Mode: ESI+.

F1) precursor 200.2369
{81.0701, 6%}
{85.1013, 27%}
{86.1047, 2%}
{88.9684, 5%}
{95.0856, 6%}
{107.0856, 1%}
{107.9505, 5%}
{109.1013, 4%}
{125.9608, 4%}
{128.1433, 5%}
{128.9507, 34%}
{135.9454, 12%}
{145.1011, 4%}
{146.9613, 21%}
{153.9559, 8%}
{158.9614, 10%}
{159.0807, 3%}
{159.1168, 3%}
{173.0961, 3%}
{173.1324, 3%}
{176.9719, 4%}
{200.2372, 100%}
Low-mass fragments fit 128.1433 C8H18N+, 85.1013 C6H13+. Eluted at 9.1 min.

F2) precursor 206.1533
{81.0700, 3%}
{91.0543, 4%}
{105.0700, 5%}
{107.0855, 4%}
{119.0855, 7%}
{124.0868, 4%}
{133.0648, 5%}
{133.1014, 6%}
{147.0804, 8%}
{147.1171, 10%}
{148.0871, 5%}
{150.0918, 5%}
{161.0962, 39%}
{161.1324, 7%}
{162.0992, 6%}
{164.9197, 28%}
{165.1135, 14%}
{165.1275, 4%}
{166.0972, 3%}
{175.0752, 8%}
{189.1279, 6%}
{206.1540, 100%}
Low-mass fragments fit 161.1324 C12H17+, 147.1171 C11H15+, 133.1014 C10H13+, 119.0855 C9H11+, 107.0855 C8H11+, 105.0700 C8H9+, 91.0543 C7H7+, 81.0700 C6H9+. Eluted at 8.7 min.

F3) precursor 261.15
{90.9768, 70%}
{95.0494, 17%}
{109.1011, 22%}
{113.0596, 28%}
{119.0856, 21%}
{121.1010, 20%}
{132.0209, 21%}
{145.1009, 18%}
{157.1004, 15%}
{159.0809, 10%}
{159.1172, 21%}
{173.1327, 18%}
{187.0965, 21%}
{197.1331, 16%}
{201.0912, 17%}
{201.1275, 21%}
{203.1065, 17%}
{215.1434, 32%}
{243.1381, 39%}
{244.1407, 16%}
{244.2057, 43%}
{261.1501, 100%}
Low-mass fragments fit 173.1327 C13H17+, 159.1172 C12H15+, 119.0856 C9H11+, 109.1011 C8H13+. Eluted at 8.3 min.

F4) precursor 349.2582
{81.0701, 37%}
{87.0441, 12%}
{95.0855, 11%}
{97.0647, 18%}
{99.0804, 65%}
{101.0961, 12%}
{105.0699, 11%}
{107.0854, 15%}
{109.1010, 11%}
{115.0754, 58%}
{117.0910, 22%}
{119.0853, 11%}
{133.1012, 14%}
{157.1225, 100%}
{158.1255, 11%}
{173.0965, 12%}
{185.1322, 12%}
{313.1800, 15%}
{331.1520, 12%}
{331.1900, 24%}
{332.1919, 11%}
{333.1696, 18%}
Low-mass fragments fit 133.1012 C10H13+, 105.0699 C8H9+, 95.0855 C7H11+, 87.0441 C4H7O2+, 81.0701 C6H9+. Eluted at 8.3 min.

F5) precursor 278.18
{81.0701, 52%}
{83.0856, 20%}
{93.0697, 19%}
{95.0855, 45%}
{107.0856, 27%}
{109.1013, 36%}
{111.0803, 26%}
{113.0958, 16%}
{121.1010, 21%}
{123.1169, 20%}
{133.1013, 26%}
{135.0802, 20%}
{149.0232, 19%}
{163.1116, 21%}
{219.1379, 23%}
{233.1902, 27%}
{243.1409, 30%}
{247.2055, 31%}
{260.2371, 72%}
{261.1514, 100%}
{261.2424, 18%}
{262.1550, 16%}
Low-mass fragments fit 83.0856 C6H11+. Eluted at 8.9 min.

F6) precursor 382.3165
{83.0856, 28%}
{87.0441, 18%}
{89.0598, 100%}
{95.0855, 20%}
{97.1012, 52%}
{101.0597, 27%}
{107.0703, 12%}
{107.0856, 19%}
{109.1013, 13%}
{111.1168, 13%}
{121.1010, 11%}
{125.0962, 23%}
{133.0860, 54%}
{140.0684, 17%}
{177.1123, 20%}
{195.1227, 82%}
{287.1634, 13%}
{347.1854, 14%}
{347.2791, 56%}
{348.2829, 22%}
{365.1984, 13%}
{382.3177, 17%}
Low-mass fragments fit 111.1168 C8H15+, 109.1013 C8H13+, 107.0856 C8H11+, 107.0703 C4H11O3+, 97.1012 C7H13+, 95.0855 C7H11+, 89.0598 C4H9O2+, 87.0441 C4H7O2+, 83.0856 C6H11+. Often a marker: 89.0598 (polyethylene glycol unit); isomers are possible. Eluted at 8.3 min.

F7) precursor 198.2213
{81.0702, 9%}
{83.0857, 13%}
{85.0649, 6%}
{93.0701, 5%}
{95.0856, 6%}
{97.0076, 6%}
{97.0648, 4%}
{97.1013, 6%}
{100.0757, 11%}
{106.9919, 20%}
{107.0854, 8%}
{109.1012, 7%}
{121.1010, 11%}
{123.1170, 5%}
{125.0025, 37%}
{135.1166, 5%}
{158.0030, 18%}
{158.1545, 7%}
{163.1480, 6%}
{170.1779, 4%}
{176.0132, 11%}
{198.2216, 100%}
Low-mass fragments fit 97.1013 C7H13+, 83.0857 C6H11+. Eluted at 8.7 min.

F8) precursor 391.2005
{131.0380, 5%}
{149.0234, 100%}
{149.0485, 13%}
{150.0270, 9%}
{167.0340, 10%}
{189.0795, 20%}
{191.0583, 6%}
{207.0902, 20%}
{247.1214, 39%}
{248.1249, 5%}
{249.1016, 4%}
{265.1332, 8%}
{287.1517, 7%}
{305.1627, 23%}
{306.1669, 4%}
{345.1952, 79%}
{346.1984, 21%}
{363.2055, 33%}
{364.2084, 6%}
No annotation. Eluted at 9.0 min.

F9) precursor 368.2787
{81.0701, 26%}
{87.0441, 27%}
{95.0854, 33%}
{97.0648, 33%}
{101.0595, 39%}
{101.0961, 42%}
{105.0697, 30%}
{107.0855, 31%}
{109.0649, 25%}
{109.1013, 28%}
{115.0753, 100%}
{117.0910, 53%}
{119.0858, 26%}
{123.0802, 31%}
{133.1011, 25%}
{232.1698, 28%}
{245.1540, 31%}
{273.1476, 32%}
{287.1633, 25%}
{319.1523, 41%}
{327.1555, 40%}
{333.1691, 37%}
Low-mass fragments fit 133.1011 C10H13+, 119.0858 C9H11+, 109.1013 C8H13+, 107.0855 C8H11+, 95.0854 C7H11+, 87.0441 C4H7O2+, 81.0701 C6H9+. Eluted at 8.4 min.

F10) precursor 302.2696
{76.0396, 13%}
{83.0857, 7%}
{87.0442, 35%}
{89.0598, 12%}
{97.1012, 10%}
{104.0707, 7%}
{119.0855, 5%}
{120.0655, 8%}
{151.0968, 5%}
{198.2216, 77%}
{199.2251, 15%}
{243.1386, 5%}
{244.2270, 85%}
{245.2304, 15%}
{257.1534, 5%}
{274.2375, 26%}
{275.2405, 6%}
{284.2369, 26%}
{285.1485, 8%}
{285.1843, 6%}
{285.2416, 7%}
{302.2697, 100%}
Low-mass fragments fit 120.0655 C4H10NO3+, 104.0707 C4H10NO2+, 97.1012 C7H13+, 89.0598 C4H9O2+, 87.0442 C4H7O2+, 83.0857 C6H11+, 76.0396 C2H6NO2+. Eluted at 8.9 min.

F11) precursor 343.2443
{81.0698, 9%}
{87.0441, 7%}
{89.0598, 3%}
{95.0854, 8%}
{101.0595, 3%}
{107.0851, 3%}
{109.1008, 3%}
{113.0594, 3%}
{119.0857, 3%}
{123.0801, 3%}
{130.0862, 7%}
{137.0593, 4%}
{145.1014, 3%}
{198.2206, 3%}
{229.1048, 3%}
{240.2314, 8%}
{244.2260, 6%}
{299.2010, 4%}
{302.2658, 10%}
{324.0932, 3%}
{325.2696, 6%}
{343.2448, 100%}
Low-mass fragments fit 145.1014 C11H13+, 119.0857 C9H11+, 95.0854 C7H11+, 89.0598 C4H9O2+, 87.0441 C4H7O2+, 81.0698 C6H9+. Often a marker: 89.0598 (polyethylene glycol unit); isomers are possible. Eluted at 8.9 min.

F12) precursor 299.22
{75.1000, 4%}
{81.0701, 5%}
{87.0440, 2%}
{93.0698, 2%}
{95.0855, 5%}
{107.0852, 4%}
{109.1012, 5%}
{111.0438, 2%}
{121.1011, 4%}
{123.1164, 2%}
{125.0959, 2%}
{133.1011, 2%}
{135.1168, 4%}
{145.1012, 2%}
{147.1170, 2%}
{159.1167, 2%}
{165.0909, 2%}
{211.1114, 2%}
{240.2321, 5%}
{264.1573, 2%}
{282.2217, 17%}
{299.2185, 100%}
Low-mass fragments fit 135.1168 C10H15+, 121.1011 C9H13+, 109.1012 C8H13+, 95.0855 C7H11+, 93.0698 C7H9+, 87.0440 C4H7O2+, 81.0701 C6H9+. Eluted at 8.5 min.

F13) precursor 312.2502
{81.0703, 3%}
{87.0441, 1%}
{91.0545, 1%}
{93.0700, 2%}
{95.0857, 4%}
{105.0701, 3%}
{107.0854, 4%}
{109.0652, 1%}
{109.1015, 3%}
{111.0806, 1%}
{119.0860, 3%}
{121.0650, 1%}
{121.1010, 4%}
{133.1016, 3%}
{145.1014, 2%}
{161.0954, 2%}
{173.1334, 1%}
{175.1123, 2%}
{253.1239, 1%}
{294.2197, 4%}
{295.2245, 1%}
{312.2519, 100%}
Low-mass fragments fit 109.1015 C8H13+, 107.0854 C8H11+, 105.0701 C8H9+, 95.0857 C7H11+, 93.0700 C7H9+, 91.0545 C7H7+, 87.0441 C4H7O2+, 81.0703 C6H9+. Often a marker: 91.0545 (benzyl or tropylium); isomers are possible. Eluted at 8.3 min.

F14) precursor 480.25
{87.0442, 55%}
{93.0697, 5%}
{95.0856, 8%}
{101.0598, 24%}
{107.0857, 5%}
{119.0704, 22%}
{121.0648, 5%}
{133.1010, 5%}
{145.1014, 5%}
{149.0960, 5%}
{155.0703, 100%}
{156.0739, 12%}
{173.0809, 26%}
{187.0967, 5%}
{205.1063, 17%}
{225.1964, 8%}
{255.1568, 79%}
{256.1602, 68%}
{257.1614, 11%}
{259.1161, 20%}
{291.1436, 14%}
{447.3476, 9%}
Low-mass fragments fit 119.0704 C5H11O3+, 95.0856 C7H11+, 87.0442 C4H7O2+. Eluted at 8.5 min.

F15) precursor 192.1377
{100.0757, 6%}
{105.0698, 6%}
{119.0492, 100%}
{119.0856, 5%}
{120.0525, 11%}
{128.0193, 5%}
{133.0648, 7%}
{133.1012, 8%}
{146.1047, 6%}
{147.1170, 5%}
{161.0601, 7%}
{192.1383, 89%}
Low-mass fragments fit 147.1170 C11H15+, 133.1012 C10H13+, 105.0698 C8H9+. Eluted at 8.5 min.

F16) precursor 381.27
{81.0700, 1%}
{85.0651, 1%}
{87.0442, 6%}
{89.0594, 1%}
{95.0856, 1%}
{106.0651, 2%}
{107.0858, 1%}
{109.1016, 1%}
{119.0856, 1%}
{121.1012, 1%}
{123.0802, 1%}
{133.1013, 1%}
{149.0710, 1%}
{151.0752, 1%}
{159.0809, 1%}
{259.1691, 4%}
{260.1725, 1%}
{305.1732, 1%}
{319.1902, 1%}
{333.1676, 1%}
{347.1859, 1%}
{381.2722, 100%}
Low-mass fragments fit 133.1013 C10H13+, 121.1012 C9H13+, 119.0856 C9H11+, 109.1016 C8H13+, 107.0858 C8H11+, 106.0651 C7H8N+, 95.0856 C7H11+, 89.0594 C4H9O2+, 87.0442 C4H7O2+, 81.0700 C6H9+. Often a marker: 89.0594 (polyethylene glycol unit); isomers are possible. Eluted at 8.9 min.

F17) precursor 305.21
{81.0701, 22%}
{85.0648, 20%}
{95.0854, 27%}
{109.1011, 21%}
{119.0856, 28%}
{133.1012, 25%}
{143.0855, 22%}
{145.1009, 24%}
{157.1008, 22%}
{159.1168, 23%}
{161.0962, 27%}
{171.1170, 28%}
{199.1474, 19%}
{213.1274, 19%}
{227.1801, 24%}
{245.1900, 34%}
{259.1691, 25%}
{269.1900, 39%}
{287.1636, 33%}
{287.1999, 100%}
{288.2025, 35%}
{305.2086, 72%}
Low-mass fragments fit 171.1170 C13H15+, 159.1168 C12H15+, 143.0855 C11H11+, 133.1012 C10H13+, 119.0856 C9H11+, 109.1011 C8H13+, 95.0854 C7H11+, 81.0701 C6H9+. Eluted at 8.4 min.

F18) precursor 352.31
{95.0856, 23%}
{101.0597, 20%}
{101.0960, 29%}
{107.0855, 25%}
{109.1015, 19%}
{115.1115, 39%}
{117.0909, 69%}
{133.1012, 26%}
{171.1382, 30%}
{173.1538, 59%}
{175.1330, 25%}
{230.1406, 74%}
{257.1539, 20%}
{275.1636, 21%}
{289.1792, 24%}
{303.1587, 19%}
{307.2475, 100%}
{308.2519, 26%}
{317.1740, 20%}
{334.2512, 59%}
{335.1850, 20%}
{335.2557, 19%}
Low-mass fragments fit 133.1012 C10H13+, 109.1015 C8H13+, 107.0855 C8H11+, 95.0856 C7H11+. Eluted at 8.8 min.

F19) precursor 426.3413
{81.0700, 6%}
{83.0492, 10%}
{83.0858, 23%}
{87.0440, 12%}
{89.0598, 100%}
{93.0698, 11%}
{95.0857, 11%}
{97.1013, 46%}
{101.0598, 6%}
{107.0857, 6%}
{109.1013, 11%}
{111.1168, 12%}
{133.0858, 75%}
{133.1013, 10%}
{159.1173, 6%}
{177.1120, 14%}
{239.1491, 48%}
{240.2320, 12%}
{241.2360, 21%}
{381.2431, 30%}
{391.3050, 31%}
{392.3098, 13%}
Low-mass fragments fit 159.1173 C12H15+, 133.1013 C10H13+, 111.1168 C8H15+, 109.1013 C8H13+, 107.0857 C8H11+, 97.1013 C7H13+, 95.0857 C7H11+, 93.0698 C7H9+, 89.0598 C4H9O2+, 87.0440 C4H7O2+, 83.0858 C6H11+, 81.0700 C6H9+. Often a marker: 89.0598 (polyethylene glycol unit); isomers are possible. Eluted at 8.5 min.

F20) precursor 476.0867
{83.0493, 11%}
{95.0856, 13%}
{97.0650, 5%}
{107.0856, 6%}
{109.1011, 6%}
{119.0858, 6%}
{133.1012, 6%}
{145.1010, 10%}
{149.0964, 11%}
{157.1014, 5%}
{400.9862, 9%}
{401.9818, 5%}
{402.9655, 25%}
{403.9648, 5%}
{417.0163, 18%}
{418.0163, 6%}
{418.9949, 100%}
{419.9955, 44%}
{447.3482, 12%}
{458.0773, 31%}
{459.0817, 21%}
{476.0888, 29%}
Low-mass fragments fit 157.1014 C12H13+, 133.1012 C10H13+, 119.0858 C9H11+, 109.1011 C8H13+, 107.0856 C8H11+, 95.0856 C7H11+. Eluted at 8.4 min.

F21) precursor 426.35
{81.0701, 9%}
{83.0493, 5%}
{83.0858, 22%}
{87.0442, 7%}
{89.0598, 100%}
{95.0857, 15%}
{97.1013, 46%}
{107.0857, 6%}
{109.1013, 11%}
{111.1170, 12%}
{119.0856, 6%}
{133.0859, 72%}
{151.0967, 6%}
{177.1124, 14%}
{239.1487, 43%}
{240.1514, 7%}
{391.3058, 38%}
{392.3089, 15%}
Low-mass fragments fit 119.0856 C9H11+, 111.1170 C8H15+, 109.1013 C8H13+, 107.0857 C8H11+, 97.1013 C7H13+, 95.0857 C7H11+, 89.0598 C4H9O2+, 87.0442 C4H7O2+, 83.0858 C6H11+, 81.0701 C6H9+. Often a marker: 89.0598 (polyethylene glycol unit); isomers are possible. Eluted at 8.3 min.

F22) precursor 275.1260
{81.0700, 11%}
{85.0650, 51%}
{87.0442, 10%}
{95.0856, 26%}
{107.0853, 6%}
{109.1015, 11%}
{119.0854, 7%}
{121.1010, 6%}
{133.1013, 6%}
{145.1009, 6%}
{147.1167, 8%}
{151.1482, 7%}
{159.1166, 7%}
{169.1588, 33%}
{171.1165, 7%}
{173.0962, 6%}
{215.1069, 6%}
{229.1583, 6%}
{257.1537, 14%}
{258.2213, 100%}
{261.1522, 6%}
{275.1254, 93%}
Low-mass fragments fit 151.1482 C11H19+, 133.1013 C10H13+, 109.1015 C8H13+, 95.0856 C7H11+, 87.0442 C4H7O2+, 81.0700 C6H9+. Eluted at 8.4 min.

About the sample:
Source given for the study: environmental samples
Acquired on: Q Exactive
Study design: Non-targeted LC-MS/MS of solid-phase (PPL) extracted dissolved organic matter from marine water sampled in a bay. The runs are samples of different extraction volumes plus many blanks; no treatment comparison is designed.
Preparation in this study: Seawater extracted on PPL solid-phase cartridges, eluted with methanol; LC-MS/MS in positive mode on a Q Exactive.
Material: seawater dissolved organic matter
Method: positive mode
Extract: PPL solid-phase extraction
Study: Marine DOM Hawaii K-Bay Survey
Tags: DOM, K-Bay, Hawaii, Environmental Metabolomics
